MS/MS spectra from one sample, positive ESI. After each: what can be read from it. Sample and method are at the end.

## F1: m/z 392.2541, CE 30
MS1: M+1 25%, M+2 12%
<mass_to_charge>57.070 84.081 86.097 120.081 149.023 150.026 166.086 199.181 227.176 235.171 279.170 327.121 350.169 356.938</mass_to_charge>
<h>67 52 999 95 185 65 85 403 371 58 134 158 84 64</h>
<ann>"C4H9+" "C5H10N+" "C5H12N+" "C8H10N+" "C8H5O3+" "" "C9H12NO2+" "C11H23N2O+" "C12H23N2O2+" "" "C15H23N2O3+" "" "" ""</ann>
ID: Tentatively Leu-Leu-Phe, CC(C)CC(N)C(=O)NC(CC(C)C)C(=O)NC(Cc1ccccc1)C(=O)O or a related isomer (C21H33N3O4, [M+H]+). Likely class: Polypeptides. Confidence 0.52. Elutes at 636 s.
Candidates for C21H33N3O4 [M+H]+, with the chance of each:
Leu-Leu-Phe, CC(C)CC(N)C(=O)NC(CC(C)C)C(=O)NC(Cc1ccccc1)C(=O)O 18%
Ile-Leu-Phe, CCC(C)C(N)C(=O)NC(CC(C)C)C(=O)NC(Cc1ccccc1)C(=O)O 5%
Leu-Ile-Phe, CCC(C)C(NC(=O)C(N)CC(C)C)C(=O)NC(Cc1ccccc1)C(=O)O 5%
Ile-Ile-Phe, CCC(C)C(N)C(=O)NC(C(=O)NC(Cc1ccccc1)C(=O)O)C(C)CC 4%
other 68%

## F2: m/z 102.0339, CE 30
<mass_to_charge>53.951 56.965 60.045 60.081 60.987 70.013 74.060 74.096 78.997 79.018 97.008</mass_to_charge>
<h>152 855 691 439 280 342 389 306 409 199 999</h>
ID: No formula scored well. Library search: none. The spectrum may be mixed. Elutes at 634 s.

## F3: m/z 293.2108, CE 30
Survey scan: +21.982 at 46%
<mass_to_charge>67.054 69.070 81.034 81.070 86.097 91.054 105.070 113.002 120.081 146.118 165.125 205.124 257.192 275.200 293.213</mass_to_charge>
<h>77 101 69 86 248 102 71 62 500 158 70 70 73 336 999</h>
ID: Losses from the precursor: H2O to 275.200. Small ions: 105.070 C8H9+, 91.054 C7H7+, 86.097 C5H12N+, 81.070 C6H9+, 81.034 C5H5O+, 69.070 C5H9+, 67.054 C5H7+. No formula scored well. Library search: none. Elutes at 637 s.

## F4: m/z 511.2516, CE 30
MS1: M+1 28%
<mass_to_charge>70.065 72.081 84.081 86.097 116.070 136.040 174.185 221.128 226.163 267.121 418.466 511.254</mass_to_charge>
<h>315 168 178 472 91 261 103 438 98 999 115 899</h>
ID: Small ions: 174.185 C10H24NO+, 116.070 C5H10NO2+, 84.081 C5H10N+, 72.081 C4H10N+, 70.065 C4H8N+. No formula scored well. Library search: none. Elutes at 633 s.

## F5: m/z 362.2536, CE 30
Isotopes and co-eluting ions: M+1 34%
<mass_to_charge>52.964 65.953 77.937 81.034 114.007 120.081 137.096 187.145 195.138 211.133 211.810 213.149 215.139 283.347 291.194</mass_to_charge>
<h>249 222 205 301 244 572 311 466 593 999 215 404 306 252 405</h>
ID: Composition C18H36NO6+; not identified further. A better scan would help confirm this. Elutes at 632 s.

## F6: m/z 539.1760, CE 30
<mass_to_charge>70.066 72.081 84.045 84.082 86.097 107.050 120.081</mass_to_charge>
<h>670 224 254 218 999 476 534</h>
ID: Small ions: 120.081 C8H10N+, 86.097 C5H12N+, 72.081 C4H10N+, 70.066 C4H8N+. No formula scored well. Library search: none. The spectrum may be mixed. Elutes at 642 s.

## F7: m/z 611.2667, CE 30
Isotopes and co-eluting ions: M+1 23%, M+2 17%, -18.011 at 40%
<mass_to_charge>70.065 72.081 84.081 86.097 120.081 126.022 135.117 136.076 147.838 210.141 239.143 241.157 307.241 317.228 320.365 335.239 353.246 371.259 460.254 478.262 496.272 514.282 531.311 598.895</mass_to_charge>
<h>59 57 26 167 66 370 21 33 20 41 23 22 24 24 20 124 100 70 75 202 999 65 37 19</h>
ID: Ion formula probably C26H47N2O10S2+. A better scan would help confirm this. Elutes at 643 s.

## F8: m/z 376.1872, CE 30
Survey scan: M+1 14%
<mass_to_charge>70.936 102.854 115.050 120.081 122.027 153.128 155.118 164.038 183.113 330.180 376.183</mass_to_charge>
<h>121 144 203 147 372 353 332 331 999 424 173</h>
<ann>"" "" "C4H7N2O2+" "C8H10N+" "" "C10H17O+" "C8H15N2O+" "" "C9H15N2O2+" "" "precursor"</ann>
ID: Composition C19H26N3O5+; not identified further. A better scan would help confirm this. Confidence 0.97. Elutes at 638 s.

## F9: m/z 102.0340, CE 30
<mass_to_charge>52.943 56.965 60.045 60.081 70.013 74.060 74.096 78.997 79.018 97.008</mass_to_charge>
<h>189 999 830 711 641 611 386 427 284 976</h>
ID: No formula scored well. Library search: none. The spectrum may be mixed. Elutes at 642 s.

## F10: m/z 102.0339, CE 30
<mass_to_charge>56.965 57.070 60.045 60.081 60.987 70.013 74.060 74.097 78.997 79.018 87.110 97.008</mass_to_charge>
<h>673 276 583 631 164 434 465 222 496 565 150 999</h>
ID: No formula scored well. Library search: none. The spectrum may be mixed. Elutes at 627 s.

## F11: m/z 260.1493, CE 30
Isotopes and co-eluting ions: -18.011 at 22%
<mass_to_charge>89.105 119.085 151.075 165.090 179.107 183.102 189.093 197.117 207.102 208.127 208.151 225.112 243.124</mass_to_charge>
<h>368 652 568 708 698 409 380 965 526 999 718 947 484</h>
<ann>"" "C9H11+" "C9H11O2+" "" "C11H15O2+" "C10H15O3+" "" "C11H17O3+" "C12H15O3+" "" "" "C12H17O4+" "C12H19O5+"</ann>
ID: Composition C12H22NO5+; not identified further. Confidence 0.95. Elutes at 643 s.

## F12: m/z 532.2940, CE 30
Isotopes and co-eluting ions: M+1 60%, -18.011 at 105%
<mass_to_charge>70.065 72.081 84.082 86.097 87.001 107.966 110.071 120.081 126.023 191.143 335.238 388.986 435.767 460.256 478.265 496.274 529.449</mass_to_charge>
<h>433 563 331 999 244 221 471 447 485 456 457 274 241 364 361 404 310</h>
<ann>"C4H8N+" "C4H10N+" "C5H10N+" "C5H12N+" "" "" "" "C8H10N+" "C2H8NO3S+" "C13H19O+" "C24H31O+" "" "" "" "" "C26H42NO6S+" ""</ann>
ID: Ion C26H46NO8S+, likely [M+H]+ of C26H45NO8S; structure open. Likely class: Steroids and steroid derivatives. A better scan would help confirm this. Confidence 0.91. Elutes at 641 s.
Candidates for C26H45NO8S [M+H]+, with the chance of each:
CC(CCC(=O)NCCS(=O)(=O)O)C1C(O)CC2C3C(O)C(O)C4CC(O)CCC4(C)C3CCC21C (in silico) 8%
CC(CCC(=O)NCCS(=O)(=O)O)C1CCC2C3C(O)CC4C(O)C(O)CCC4(C)C3CC(O)C12C 7%
CC(CCC(=O)NCCS(=O)(=O)O)C1CCC2(O)C3C(O)CC4CC(O)CC(O)C4(C)C3CCC12C 6%
other 79%

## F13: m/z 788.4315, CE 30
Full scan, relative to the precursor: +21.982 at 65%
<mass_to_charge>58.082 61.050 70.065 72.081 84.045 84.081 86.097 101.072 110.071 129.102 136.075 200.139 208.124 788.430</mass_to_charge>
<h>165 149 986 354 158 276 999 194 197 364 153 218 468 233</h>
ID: Small ions: 136.075 C8H10NO+, 129.102 C6H13N2O+, 110.071 C5H8N3+, 86.097 C5H12N+, 84.081 C5H10N+, 72.081 C4H10N+, 70.065 C4H8N+. No formula scored well. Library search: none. Elutes at 640 s.

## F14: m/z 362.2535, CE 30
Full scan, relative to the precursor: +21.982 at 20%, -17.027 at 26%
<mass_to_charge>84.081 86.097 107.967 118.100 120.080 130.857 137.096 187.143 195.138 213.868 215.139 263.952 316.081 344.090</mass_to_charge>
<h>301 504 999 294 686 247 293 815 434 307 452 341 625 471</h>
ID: Small ions: 137.096 C9H13O+, 84.081 C5H10N+. No formula scored well. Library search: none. Elutes at 627 s.

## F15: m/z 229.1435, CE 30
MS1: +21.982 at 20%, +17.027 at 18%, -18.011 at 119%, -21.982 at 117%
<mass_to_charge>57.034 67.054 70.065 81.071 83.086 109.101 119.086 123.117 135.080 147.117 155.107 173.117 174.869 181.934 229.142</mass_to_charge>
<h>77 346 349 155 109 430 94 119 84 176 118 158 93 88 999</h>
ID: Losses from the precursor: C6H10O4 to 83.086. Small ions: 173.117 C9H17O3+, 155.107 C9H15O2+, 123.117 C9H15+, 109.101 C8H13+, 83.086 C6H11+, 70.065 C4H8N+, 67.054 C5H7+, 57.034 C3H5O+. No formula scored well. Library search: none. Elutes at 626 s.

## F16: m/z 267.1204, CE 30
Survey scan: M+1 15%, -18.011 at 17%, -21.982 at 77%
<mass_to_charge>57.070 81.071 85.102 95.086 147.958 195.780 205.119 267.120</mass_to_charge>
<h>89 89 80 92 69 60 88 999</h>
<ann>"C4H9+" "C6H9+" "C6H13+" "C7H11+" "" "" "" "precursor"</ann>
ID: Ion C12H20NaO5+, likely [M+Na]+ of C12H20O5; structure open. Another ion of the same compound would help confirm this. Confidence 0.86. Elutes at 644 s.

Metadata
Instrument: Thermo Q Exactive Orbitrap
Sample: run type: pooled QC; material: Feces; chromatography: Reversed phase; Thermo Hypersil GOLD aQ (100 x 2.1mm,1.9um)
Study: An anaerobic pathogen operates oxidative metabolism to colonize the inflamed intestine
